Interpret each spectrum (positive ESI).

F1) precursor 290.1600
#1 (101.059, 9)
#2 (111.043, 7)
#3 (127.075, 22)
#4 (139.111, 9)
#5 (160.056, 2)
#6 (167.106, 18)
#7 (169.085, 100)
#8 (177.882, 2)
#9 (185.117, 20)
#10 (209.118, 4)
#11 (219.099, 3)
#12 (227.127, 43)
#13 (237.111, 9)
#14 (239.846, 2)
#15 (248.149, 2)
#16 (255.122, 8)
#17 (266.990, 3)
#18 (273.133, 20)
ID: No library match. No confident formula. Small ions: 169.085 C9H13O3+, 167.106 C10H15O2+, 139.111 C9H15O+, 127.075 C7H11O2+, 111.043 C6H7O2+, 101.059 C5H9O2+. Retention time: 112 s.

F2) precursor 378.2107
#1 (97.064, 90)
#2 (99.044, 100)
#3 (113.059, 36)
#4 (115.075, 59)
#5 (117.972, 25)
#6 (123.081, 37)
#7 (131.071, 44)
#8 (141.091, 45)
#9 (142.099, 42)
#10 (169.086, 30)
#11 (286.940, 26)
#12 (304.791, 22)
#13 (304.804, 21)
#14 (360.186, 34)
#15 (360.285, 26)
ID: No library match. Candidate ion formulas, none certain: C17H32NO8+ 0.24. Small ions: 141.091 C8H13O2+, 115.075 C6H11O2+, 113.059 C6H9O2+, 99.044 C5H7O2+, 97.064 C6H9O+. Retention time: 116 s.

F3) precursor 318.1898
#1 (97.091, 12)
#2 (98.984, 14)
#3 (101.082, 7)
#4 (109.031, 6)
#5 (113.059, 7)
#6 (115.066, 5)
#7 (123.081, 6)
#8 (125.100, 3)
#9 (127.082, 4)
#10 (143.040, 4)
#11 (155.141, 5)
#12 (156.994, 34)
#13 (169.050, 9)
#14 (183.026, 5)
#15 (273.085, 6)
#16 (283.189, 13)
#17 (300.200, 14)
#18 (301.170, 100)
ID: Ion formula C15H28NO6+; adduct and structure open. A better scan would help confirm this. Much of the strong signal is not assigned to this ion. Retention time: 118 s.

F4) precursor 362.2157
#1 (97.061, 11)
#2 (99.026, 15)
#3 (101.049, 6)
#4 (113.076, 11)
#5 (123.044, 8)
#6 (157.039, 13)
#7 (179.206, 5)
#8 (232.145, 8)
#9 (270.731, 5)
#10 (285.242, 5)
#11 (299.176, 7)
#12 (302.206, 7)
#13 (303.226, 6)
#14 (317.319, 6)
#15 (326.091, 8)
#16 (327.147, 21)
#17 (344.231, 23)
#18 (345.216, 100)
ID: Ion formula C17H32NO7+; adduct and structure open. A better scan would help confirm this. Retention time: 122 s.

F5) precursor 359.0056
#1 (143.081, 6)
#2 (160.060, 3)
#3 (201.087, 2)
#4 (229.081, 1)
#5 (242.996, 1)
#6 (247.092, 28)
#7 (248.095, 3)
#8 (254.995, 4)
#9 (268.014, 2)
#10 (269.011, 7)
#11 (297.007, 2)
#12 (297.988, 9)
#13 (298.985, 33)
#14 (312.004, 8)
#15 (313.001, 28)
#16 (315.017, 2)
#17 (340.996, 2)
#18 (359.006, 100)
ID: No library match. No confident formula. Precursor loses CH2O2 to 313.001, C2H4O2 to 298.985. Small ions: 143.081 C6H11N2O2+. Retention time: 128 s.

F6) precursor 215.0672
#1 (97.004, 100) "CH6O3P+ (C5H10O3 lost)"
#2 (101.059, 23) "C5H9O2+ (CH7O4P lost)"
#3 (119.070, 43) "C5H11O3+ (CH5O3P lost)"
#4 (137.081, 9)
#5 (154.123, 1)
#6 (165.031, 7) "C5H10O4P+ (CH6O2 lost)"
#7 (168.076, 9)
#8 (169.079, 1)
#9 (215.068, 14) "precursor"
ID: Tentative composition C6H16O6P+. Class: Organic phosphonic acids and derivatives. Retention time: 141 s.

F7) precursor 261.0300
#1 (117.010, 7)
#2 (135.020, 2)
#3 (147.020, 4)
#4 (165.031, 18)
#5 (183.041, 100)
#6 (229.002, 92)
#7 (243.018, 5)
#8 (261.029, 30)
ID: Reads as metal adduct ion. Retention time: 147 s.

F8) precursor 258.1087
#1 (104.047, 100) "C5H7NNa+ (C8H10O3 lost)"
#2 (116.982, 12) "C4NNaO2+•"
#3 (118.050, 1)
#4 (160.093, 3)
#5 (226.158, 1)
#6 (239.185, 8)
#7 (240.165, 6)
#8 (241.132, 12)
ID: Tentative composition C13H17NNaO3+. Retention time: 148 s.

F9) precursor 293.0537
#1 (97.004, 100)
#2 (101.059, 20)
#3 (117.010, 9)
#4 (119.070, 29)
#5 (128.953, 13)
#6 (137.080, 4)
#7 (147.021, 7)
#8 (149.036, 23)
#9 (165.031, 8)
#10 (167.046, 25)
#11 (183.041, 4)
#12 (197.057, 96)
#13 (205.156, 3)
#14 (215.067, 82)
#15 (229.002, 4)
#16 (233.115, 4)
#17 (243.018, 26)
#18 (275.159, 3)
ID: Reads as inorganic or metal-containing ion. A better scan would help confirm this. Retention time: 150 s.

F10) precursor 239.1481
#1 (123.041, 1)
#2 (123.080, 1)
#3 (133.086, 100) "C6H13O3+ from *CCOCCOCCO"
#4 (151.034, 1)
#5 (151.096, 8) "C6H15O4+ from *OCCOCCOCCO"
#6 (177.112, 12) "C8H17O4+ from *CCOCCOCCOCCO"
#7 (179.116, 1)
#8 (181.084, 4)
#9 (193.083, 3)
#10 (193.122, 1)
#11 (195.122, 8) "C8H19O5+ (C2H4O lost)"
#12 (221.078, 1)
#13 (221.117, 2)
#14 (239.148, 22) "precursor"
ID: Likely pentaethylene glycol, OCCOCCOCCOCCOCCO (C10H22O6, [M+H]+). Retention time: 152 s.
Chance of each structure for C10H22O6 [M+H]+: pentaethylene glycol, OCCOCCOCCOCCOCCO: 0.87; none of these: 0.13

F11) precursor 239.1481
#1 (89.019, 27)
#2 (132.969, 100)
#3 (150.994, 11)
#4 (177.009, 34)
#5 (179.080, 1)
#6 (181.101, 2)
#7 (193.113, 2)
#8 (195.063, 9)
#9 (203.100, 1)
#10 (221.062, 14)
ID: Ion formula C10H23O6+; adduct and structure open. A better scan would help confirm this. Much of the strong signal is not assigned to this ion. Retention time: 153 s.

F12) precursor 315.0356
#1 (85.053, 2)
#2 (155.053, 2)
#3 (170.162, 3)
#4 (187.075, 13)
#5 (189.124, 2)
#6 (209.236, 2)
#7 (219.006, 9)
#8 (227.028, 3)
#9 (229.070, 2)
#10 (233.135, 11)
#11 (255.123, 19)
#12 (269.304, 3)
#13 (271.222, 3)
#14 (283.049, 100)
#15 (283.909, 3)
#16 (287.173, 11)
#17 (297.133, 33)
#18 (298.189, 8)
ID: Reads as inorganic or metal-containing ion. A better scan would help confirm this. Retention time: 159 s.

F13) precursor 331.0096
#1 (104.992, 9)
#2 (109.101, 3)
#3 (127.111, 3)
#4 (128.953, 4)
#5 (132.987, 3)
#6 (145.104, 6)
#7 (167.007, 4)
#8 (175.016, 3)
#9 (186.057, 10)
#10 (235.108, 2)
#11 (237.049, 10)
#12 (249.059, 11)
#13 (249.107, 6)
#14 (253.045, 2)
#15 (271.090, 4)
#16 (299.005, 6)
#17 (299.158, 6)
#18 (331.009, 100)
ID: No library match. No confident formula. Small ions: 127.111 C8H15O+, 109.101 C8H13+. Retention time: 160 s.

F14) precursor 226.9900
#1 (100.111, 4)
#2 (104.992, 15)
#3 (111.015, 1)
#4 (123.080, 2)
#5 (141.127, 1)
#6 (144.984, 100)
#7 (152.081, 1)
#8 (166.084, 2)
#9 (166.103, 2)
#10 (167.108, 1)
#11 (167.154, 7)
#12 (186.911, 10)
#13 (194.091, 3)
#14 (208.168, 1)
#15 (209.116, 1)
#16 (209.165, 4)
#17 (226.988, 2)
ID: Reads as inorganic or metal-containing ion. Retention time: 165 s.

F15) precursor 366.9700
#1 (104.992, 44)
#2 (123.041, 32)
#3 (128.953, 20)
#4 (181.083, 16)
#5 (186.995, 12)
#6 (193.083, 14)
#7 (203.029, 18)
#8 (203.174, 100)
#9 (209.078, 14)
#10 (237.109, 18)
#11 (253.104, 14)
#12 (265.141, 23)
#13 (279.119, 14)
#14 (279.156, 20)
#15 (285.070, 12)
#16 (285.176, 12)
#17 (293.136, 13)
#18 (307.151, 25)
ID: Reads as inorganic or metal-containing ion. A better scan would help confirm this. Retention time: 169 s.

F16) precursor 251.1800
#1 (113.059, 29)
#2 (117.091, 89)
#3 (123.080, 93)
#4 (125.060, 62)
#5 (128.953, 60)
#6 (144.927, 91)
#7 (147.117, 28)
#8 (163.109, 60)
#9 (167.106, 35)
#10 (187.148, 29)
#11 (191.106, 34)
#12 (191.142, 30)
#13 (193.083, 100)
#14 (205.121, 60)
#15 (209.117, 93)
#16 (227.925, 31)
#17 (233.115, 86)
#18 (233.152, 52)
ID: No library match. No confident formula. Small ions: 147.117 C11H15+, 117.091 C6H13O2+. Retention time: 173 s.

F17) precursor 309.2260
#1 (115.075, 7) "C6H11O2+ (C9H22O4 lost)"
#2 (117.091, 100) "C6H13O2+ (C9H20O4 lost)"
#3 (121.101, 8) "C9H13+ (C6H20O6 lost)"
#4 (123.080, 19) "C8H11O+ (C7H22O5 lost)"
#5 (129.073, 13)
#6 (165.090, 8) "C10H13O2+ (C5H20O4 lost)"
#7 (171.120, 8)
#8 (175.132, 17) "C9H19O3+ (C6H14O3 lost)"
#9 (207.099, 11)
#10 (221.114, 15)
#11 (249.109, 19)
#12 (251.089, 10)
#13 (251.125, 16)
#14 (273.147, 7)
#15 (290.174, 9)
#16 (291.117, 9)
#17 (291.157, 9)
#18 (291.195, 10)
ID: Tentatively PPG (5), CC(O)COC(C)COC(C)COC(C)COC(C)CO or a related isomer (C15H32O6, [M+H]+). Retention time: 177 s.
Chance of each structure for C15H32O6 [M+H]+: PPG (5), CC(O)COC(C)COC(C)COC(C)COC(C)CO: 0.14; OCCCOCCCOCCCOCCCOCCCO: 0.11; COC(C)COCC(C)OCCOC(C)COCC(C)O: 0.04; none of these: 0.71

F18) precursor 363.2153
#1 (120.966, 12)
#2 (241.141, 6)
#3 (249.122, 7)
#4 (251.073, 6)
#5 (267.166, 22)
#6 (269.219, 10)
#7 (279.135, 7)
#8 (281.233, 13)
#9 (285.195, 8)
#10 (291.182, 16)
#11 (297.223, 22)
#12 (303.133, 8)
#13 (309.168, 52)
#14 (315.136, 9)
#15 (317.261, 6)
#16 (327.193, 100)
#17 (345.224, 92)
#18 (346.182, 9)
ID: Ion formula C21H31O5+; adduct and structure open. A better scan would help confirm this. Retention time: 180 s.

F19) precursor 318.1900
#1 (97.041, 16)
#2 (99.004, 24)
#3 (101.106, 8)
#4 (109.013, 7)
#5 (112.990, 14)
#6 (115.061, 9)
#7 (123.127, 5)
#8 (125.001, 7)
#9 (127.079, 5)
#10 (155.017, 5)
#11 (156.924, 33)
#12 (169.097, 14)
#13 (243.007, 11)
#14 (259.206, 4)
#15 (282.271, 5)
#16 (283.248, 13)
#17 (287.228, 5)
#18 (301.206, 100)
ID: Ion formula C15H28NO6+; adduct and structure open. A better scan would help confirm this. Much of the strong signal is not assigned to this ion. Retention time: 181 s.

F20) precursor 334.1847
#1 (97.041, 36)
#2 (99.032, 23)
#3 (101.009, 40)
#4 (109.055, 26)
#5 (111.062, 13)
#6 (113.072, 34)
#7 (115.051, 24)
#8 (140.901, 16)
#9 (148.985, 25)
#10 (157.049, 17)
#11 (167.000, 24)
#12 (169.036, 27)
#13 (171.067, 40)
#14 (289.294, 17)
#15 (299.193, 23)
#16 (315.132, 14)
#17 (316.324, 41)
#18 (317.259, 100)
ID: Ion formula C15H28NO7+; adduct and structure open. A better scan would help confirm this. Much of the strong signal is not assigned to this ion. Retention time: 189 s.

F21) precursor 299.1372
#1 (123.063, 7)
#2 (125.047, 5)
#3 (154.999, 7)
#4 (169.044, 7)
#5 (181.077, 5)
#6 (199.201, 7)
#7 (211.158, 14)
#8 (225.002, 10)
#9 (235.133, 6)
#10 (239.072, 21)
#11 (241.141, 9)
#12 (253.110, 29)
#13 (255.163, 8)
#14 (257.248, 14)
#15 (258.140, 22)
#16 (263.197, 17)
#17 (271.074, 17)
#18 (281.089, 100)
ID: Tentative composition C17H19N2O3+. A better scan would help confirm this. Retention time: 190 s.

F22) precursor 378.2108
#1 (97.064, 98) "C6H9O+"
#2 (99.043, 100) "C5H7O2+"
#3 (113.059, 48) "C6H9O2+"
#4 (115.075, 69) "C6H11O2+"
#5 (123.079, 43)
#6 (131.071, 45) "C6H11O3+"
#7 (141.091, 66) "C8H13O2+"
#8 (308.776, 45)
#9 (331.120, 40)
#10 (360.246, 48)
#11 (360.299, 43)
ID: Tentative composition C17H32NO8+. A better scan would help confirm this. Retention time: 192 s.

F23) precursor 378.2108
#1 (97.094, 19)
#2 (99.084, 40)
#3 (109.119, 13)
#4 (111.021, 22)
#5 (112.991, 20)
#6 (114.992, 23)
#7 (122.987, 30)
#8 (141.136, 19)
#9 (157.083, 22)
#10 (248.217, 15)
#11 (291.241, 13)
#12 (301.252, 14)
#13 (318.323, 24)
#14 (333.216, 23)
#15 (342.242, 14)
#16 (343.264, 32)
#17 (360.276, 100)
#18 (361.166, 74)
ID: Tentative composition C17H32NO8+. A better scan would help confirm this. Much of the strong signal is not assigned to this ion. Retention time: 193 s.

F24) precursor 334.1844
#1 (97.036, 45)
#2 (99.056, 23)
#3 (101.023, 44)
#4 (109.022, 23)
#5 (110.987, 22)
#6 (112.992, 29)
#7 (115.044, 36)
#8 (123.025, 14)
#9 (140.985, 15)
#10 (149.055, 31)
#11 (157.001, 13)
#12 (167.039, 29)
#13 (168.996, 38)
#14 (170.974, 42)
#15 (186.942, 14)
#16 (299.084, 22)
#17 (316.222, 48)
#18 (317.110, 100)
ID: Ion formula C15H28NO7+; adduct and structure open. A better scan would help confirm this. Much of the strong signal is not assigned to this ion. Retention time: 197 s.

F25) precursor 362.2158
#1 (97.065, 57) "C6H9O+"
#2 (99.044, 100) "C5H7O2+"
#3 (101.059, 43) "C5H9O2+"
#4 (101.991, 15)
#5 (104.992, 22)
#6 (109.100, 20) "C8H13+"
#7 (111.080, 19) "C7H11O+"
#8 (113.059, 54) "C6H9O2+"
#9 (115.075, 36) "C6H11O2+"
#10 (123.080, 25) "C8H11O+"
#11 (131.068, 16)
#12 (144.850, 18)
#13 (204.939, 30)
#14 (239.127, 19)
#15 (311.183, 16)
#16 (336.950, 19)
#17 (344.224, 21)
ID: Likely formula C17H28O7 ([M+NH4]+, ion C17H32NO7+). Retention time: 198 s.

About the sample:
Organism or sample type: Homo sapiens
Mass spectrometer: LTQ Velos ETD
Study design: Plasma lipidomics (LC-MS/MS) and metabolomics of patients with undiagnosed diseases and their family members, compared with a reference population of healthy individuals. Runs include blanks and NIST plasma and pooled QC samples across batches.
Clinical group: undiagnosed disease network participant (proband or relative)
Method: LC-MS/MS lipidomics, positive mode
Material: blood plasma
Project: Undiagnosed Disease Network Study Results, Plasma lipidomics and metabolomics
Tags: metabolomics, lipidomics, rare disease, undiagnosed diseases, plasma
